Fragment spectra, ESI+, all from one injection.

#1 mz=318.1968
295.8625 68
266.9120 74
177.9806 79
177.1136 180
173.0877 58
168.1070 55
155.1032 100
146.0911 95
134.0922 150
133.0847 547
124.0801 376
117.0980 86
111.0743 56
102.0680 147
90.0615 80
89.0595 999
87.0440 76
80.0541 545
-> Fragments with one fitting formula: 89.0595 C4H9O2+, 87.0440 C4H7O2+. Possible markers: 89.0595 (polyethylene glycol unit). Retention 96 s.

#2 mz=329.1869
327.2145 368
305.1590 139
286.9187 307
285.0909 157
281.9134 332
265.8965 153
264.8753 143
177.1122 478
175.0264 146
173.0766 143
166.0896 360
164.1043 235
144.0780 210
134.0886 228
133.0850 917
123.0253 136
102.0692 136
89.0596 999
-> Tentative formulas, best first: C17H30O4P+ (score 0.11, explains 45%). Fragments with one fitting formula: 89.0596 C4H9O2+. Possible markers: 89.0596 (polyethylene glycol unit). Retention 101 s.

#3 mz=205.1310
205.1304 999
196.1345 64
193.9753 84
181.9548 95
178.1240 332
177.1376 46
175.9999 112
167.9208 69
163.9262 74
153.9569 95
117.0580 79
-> The ion is C10H18N2NaO+. This ion alone may not settle the call. Retention 102 s.

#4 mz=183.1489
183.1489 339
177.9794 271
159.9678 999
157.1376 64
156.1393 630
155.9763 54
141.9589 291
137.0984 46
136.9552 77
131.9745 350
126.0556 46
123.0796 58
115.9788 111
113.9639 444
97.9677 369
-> Tentative composition C10H19N2O+. This spectrum alone may not be enough to confirm it. Much of the strong signal is not assigned to this ion. Retention 102 s.

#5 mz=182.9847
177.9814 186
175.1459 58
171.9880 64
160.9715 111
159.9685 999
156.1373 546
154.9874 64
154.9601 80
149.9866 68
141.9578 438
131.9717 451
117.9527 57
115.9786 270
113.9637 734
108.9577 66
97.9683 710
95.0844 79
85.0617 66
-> Likely inorganic or metal-containing ion. Estimated probability 0.80. Retention 103 s.

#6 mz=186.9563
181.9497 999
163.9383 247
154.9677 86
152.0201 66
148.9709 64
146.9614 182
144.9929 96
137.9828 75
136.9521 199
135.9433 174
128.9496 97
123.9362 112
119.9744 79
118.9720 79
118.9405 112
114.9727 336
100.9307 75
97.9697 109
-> Likely inorganic or metal-containing ion. Estimated probability 0.80. Retention 110 s.

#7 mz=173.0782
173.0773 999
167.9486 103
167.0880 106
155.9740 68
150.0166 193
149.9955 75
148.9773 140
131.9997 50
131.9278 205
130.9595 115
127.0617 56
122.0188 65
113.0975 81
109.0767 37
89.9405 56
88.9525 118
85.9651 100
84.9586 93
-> Tentative composition C6H14NaO4+. This spectrum alone may not be enough to confirm it. Retention 110 s.

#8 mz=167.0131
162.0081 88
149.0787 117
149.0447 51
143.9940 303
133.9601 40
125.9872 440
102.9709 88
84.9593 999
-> Likely inorganic or metal-containing ion. Estimated probability 0.80. Retention 118 s.

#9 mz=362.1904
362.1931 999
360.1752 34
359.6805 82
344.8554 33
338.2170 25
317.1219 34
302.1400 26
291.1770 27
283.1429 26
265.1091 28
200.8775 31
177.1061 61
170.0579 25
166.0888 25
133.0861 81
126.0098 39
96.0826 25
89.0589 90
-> Fragments with one fitting formula: 133.0861 C6H13O3+, 89.0589 C4H9O2+. Possible markers: 133.0861 (polyethylene glycol unit), 89.0589 (polyethylene glycol unit). Retention 125 s.

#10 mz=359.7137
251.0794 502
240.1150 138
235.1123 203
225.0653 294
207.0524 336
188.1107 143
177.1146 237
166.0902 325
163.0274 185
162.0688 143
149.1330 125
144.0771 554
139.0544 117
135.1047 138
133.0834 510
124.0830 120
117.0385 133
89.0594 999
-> Fragments with one fitting formula: 139.0544 C11H7+, 89.0594 C4H9O2+. Possible markers: 89.0594 (polyethylene glycol unit). Retention 129 s.

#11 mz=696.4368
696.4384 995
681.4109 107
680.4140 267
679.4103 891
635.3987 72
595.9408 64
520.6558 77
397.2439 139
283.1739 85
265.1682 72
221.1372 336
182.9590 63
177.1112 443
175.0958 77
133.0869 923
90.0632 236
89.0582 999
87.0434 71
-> Tentative composition C30H66NO16+. This ion alone may not settle the call. Retention 130 s.

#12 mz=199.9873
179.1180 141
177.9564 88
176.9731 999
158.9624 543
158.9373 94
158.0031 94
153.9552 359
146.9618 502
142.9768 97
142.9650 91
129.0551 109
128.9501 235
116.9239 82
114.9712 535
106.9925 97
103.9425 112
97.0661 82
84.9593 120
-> Likely inorganic or metal-containing ion. Estimated probability 0.80. Retention 131 s.

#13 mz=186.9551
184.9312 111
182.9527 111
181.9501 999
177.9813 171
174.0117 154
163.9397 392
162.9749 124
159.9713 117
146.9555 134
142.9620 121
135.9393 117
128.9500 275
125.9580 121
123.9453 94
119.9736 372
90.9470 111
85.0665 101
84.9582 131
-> Likely inorganic or metal-containing ion. Estimated probability 0.65. Retention 132 s.

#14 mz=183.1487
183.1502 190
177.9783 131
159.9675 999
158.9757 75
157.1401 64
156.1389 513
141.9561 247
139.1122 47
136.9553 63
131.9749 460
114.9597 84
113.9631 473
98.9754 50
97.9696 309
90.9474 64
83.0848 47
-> The ion is C10H19N2O+. This scan alone may not settle the call. Much of the strong signal is not assigned to this ion. Retention 133 s.

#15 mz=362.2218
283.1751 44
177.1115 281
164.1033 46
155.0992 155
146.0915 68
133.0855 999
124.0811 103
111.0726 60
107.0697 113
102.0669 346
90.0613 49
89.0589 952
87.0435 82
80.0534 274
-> Fragments with one fitting formula: 146.0915 C5H12N3O2+, 133.0855 C6H13O3+, 107.0697 C4H11O3+, 89.0589 C4H9O2+, 87.0435 C4H7O2+. Possible markers: 133.0855 (polyethylene glycol unit), 89.0589 (polyethylene glycol unit). Retention 136 s.

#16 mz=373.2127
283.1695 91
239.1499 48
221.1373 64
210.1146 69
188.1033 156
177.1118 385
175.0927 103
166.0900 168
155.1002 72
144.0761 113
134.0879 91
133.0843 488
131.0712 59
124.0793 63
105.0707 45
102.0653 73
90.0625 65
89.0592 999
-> Reads as magnesium adduct ion (MgC11H33N4O8+). Estimated probability 0.58. Retention 137 s.

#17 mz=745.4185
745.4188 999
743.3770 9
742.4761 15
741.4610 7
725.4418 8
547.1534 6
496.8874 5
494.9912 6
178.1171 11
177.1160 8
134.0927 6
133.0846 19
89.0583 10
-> The ion is C32H66NaO17+. This ion alone may not settle the call. Retention 137 s.

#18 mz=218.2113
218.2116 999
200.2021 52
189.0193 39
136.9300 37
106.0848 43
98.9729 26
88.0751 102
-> Tentative composition C12H28NO2+. This scan alone may not settle the call. Retention 139 s.

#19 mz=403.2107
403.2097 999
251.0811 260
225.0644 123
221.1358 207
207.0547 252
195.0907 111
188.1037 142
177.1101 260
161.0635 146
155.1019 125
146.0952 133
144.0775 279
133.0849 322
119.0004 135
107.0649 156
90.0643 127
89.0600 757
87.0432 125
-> Tentative composition C23H31O6+. Retention 141 s.

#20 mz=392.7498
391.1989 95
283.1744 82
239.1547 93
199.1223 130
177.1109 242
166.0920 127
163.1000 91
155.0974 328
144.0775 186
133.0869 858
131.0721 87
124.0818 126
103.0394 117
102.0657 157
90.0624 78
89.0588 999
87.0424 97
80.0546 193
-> Fragments with one fitting formula: 103.0394 C4H7O3+, 102.0657 C3H8N3O+. Retention 141 s.

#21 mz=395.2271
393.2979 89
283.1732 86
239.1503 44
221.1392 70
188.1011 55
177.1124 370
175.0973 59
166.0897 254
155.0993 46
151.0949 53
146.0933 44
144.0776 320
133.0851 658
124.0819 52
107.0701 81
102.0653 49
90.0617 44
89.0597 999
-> Fragments with one fitting formula: 107.0701 C4H11O3+, 89.0597 C4H9O2+. Possible markers: 89.0597 (polyethylene glycol unit). Retention 141 s.

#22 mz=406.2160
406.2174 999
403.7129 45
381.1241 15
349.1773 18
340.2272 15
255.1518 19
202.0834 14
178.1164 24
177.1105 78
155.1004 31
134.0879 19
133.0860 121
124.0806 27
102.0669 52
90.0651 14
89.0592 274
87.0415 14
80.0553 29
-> Fragments with one fitting formula: 133.0860 C6H13O3+, 89.0592 C4H9O2+. Possible markers: 133.0860 (polyethylene glycol unit), 89.0592 (polyethylene glycol unit). Retention 141 s.

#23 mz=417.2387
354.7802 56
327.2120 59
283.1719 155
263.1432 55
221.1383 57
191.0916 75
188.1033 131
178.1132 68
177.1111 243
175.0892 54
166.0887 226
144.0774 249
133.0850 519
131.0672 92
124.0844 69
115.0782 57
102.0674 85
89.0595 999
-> Fragments with one fitting formula: 89.0595 C4H9O2+. Possible markers: 89.0595 (polyethylene glycol unit). Retention 144 s.

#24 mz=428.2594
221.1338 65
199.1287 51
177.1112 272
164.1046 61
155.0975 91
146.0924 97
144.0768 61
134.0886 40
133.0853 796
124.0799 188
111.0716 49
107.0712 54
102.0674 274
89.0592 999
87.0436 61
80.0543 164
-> Fragments with one fitting formula: 146.0924 C5H12N3O2+, 133.0853 C6H13O3+, 89.0592 C4H9O2+, 87.0436 C4H7O2+. Possible markers: 133.0853 (polyethylene glycol unit), 89.0592 (polyethylene glycol unit). Retention 145 s.

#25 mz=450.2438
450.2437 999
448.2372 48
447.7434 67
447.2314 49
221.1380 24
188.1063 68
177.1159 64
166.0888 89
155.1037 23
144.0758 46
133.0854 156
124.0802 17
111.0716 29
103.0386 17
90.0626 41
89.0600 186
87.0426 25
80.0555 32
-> Fragments with one fitting formula: 144.0758 C5H10N3O2+, 133.0854 C6H13O3+, 103.0386 C4H7O3+, 89.0600 C4H9O2+. Possible markers: 133.0854 (polyethylene glycol unit), 89.0600 (polyethylene glycol unit). Retention 145 s.

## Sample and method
Species: Homo sapiens
Acquired on: maXis
Study design: Fecal samples from American Gut Project participants, a subset chosen for high or low plant consumption.
Preparation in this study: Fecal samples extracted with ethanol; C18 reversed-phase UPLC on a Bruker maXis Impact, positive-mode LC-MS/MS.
Material: feces
Extract: ethanol
Method: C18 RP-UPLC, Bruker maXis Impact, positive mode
Title: AGP high/low plant consumption subset
